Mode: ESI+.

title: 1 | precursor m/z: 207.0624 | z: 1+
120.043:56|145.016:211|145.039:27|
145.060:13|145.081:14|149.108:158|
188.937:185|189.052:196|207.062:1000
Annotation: The ion is C9H12NaO4+. This ion alone may not settle the call. RT 191 s.

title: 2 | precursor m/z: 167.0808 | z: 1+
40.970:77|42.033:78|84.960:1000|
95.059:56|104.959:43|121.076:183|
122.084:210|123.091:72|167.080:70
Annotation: Tentative composition C8H11N2O2+. Some main peaks are unassigned, so the spectrum may be mixed. RT 200 s.

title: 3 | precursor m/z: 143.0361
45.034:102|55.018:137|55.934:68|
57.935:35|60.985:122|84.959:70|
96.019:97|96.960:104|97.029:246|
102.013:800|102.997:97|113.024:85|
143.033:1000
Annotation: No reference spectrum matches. No formula scored well. Fragments with one fitting formula: 97.029 C5H5O2+, 45.034 C2H5O+. RT 234 s.

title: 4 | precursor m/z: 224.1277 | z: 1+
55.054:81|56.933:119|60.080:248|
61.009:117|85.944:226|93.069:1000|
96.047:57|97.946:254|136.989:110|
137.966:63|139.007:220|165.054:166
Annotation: Tentative composition C12H18NO3+. Confidence 0.79. RT 230 s.
Fragment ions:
- m/z 55.054 C4H7+
- m/z 60.080 C3H10N+
- m/z 93.069 C7H9+
- m/z 165.054 C9H9O3+

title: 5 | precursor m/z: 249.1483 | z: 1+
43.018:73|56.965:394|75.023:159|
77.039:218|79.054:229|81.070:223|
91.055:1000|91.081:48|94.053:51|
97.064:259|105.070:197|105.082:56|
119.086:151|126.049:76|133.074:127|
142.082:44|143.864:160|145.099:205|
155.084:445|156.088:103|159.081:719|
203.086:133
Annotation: Ion C15H21O3+, likely [M+H]+ of C15H20O3; structure open. Confidence 0.88. RT 223 s.
Structure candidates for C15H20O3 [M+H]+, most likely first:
- CC1=C2C(=CC(C)(C)C2O)C(=O)C(C)(O)C12CC2 0.47
- none of these 0.53
Fragment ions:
- m/z 43.018 C2H3O+
- m/z 77.039 C6H5+
- m/z 79.054 C6H7+
- m/z 81.070 C6H9+
- m/z 91.055 C7H7+
- m/z 97.064 C6H9O+
- m/z 105.070 C8H9+
- m/z 119.086 C9H11+

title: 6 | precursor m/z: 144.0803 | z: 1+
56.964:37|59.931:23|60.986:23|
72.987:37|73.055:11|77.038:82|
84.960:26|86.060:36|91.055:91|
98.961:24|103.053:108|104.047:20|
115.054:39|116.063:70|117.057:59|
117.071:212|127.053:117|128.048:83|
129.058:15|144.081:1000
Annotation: The ion is C10H10N+. This scan alone may not settle the call. Confidence 0.98. RT 210 s.
Fragment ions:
- m/z 77.038 C6H5+
- m/z 91.055 C7H7+
- m/z 103.053 C8H7+
- m/z 115.054 C9H7+
- m/z 116.063 C9H8+•
- m/z 117.057 C8H7N+•
- m/z 117.071 C9H9+
- m/z 127.053 C10H7+
- m/z 128.048 C9H6N+
- m/z 144.081 precursor

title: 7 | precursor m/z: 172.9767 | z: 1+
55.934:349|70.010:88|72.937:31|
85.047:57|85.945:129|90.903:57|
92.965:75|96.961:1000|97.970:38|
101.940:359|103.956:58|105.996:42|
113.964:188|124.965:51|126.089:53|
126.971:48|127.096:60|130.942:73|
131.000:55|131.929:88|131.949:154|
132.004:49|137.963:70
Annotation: Likely inorganic or metal-containing ion. Confidence 0.80. RT 199 s.

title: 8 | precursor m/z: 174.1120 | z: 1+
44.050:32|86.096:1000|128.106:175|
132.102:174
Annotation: Tentatively N-acetyl-l-leucine, CC(=O)NC(CC(C)C)C(=O)O or a related isomer (C8H15NO3, [M+H]+). Class: Carboxylic acids and derivatives. Confidence 0.63. RT 247 s.
Structure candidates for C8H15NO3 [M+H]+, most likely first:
- N-acetyl-l-leucine, CC(=O)NC(CC(C)C)C(=O)O 0.63
- N-Acetyl-allo-isoleucine, CCC(C)C(NC(C)=O)C(=O)O 0.06
- N-acetyl-d-norleucine, CCCCC(NC(C)=O)C(=O)O 0.06
- none of these 0.25
Fragment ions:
- m/z 86.096 C5H12N+
- m/z 128.106 C7H14NO+
- m/z 132.102 C6H14NO2+

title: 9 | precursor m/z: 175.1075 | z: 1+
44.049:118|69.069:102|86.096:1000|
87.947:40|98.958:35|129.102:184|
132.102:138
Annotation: Tentatively 2-(carbamoylamino)-3-methylpentanoic acid, CCC(C)C(NC(N)=O)C(=O)O or a related isomer (C7H14N2O3, [M+H]+). Class: Carboxylic acids and derivatives. Confidence 0.51. RT 207 s.
Structure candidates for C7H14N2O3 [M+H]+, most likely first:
- 2-(carbamoylamino)-3-methylpentanoic acid, CCC(C)C(NC(N)=O)C(=O)O 0.40
- CC(C)CC(NC(N)=O)C(=O)O 0.04
- none of these 0.56
Fragment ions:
- m/z 44.049 C2H6N+
- m/z 69.069 C5H9+
- m/z 86.096 C5H12N+
- m/z 129.102 C6H13N2O+
- m/z 132.102 C6H14NO2+

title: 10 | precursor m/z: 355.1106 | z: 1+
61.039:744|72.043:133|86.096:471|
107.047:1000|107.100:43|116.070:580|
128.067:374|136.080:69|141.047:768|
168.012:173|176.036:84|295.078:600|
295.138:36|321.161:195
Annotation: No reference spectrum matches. No formula scored well. Fragments with one fitting formula: 116.070 C5H10NO2+, 86.096 C5H12N+. RT 226 s.

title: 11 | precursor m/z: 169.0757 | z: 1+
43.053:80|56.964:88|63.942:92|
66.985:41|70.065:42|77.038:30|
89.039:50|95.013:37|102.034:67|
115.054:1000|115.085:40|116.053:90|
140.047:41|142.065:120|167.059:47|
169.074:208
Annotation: Tentatively 5-Carboline, c1ccc2c(c1)[nH]c1ccncc12 or a related isomer (C11H8N2, [M+H]+). This scan alone may not settle the call. Confidence 0.54. RT 234 s.
Structure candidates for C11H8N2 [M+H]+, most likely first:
- Norharman, c1ccc2c(c1)[nH]c1cnccc12 0.13
- Carboline, c1ccc2c(c1)[nH]c1ncccc12 0.06
- 5-Carboline, c1ccc2c(c1)[nH]c1ccncc12 0.04
- none of these 0.77
Fragment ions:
- m/z 89.039 C7H5+
- m/z 102.034 C7H4N+
- m/z 115.054 C9H7+
- m/z 142.065 C10H8N+
- m/z 169.074 precursor

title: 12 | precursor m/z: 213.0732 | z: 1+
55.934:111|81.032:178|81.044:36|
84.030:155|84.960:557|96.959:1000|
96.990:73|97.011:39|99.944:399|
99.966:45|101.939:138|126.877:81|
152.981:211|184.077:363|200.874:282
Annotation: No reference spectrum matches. No formula scored well. Losses from the precursor: C5H7NO3 to 84.030, C5H8O4 to 81.032. RT 204 s.

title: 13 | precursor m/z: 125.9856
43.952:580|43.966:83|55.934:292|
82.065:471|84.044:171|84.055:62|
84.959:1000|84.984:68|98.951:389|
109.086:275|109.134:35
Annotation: Likely inorganic or metal-containing ion. Confidence 0.65. RT 229 s.

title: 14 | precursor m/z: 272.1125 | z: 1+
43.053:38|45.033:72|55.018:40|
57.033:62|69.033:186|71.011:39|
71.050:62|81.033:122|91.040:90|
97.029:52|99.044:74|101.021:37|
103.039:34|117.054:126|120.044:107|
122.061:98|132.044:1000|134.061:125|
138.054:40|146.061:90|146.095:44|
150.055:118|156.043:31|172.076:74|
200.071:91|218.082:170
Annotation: Likely O=C(O)c1ccccc1NCC(O)C(O)C(O)CO (C12H17NO6, [M+H]+). Class: Benzene and substituted derivatives. Confidence 0.71. RT 224 s.
Structure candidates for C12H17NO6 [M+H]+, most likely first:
- O=C(O)c1ccccc1NCC(O)C(O)C(O)CO 0.71
- none of these 0.29
Fragment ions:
- m/z 45.033 C2H5O+
- m/z 55.018 C3H3O+
- m/z 57.033 C3H5O+
- m/z 69.033 C4H5O+
- m/z 71.050 C4H7O+
- m/z 81.033 C5H5O+
- m/z 91.040 C3H7O3+
- m/z 97.029 C5H5O2+
- m/z 99.044 C5H7O2+
- m/z 117.054 C5H9O3+
- m/z 120.044 C7H6NO+
- m/z 122.061 C7H8NO+
- m/z 132.044 C8H6NO+
- m/z 134.061 C8H8NO+
- m/z 138.054 C7H8NO2+ from *Nc1ccccc1C(=O)O
- m/z 146.061 C9H8NO+
- m/z 150.055 C8H8NO2+ from *CNc1ccccc1C(=O)O
- m/z 172.076 C11H10NO+
- m/z 200.071 C12H10NO2+

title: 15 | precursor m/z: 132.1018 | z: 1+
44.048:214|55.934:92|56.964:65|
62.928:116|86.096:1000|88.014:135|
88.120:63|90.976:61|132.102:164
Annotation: Ion C6H14NO2+, likely [M+H]+ of C6H13NO2; structure open. Class: Carboxylic acids and derivatives. This scan alone may not settle the call. Confidence 0.93. RT 214 s.
Structure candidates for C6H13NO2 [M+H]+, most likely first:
- Leucine, CC(C)CC(N)C(=O)O 0.44
- none of these 0.56
Fragment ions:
- m/z 44.048 C2H6N+
- m/z 86.096 C5H12N+
- m/z 132.102 precursor

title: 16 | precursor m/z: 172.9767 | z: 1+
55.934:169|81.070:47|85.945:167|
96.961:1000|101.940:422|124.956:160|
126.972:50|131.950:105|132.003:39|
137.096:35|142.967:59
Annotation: Likely inorganic or metal-containing ion. Confidence 0.80. RT 239 s.

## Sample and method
Sample origin: Aspergillus section Flavi
Instrument: Agilent Quadrupole Time-of-Flight LC/MS
Study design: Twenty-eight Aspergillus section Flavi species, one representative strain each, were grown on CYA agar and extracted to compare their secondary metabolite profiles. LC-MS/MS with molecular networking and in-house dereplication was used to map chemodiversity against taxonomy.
Sample metadata: time: 7 days; material: agar culture plugs; extract: isopropanol:ethyl acetate (1:3) with 1% formic acid; medium: Czapek yeast agar (CYA)
Study: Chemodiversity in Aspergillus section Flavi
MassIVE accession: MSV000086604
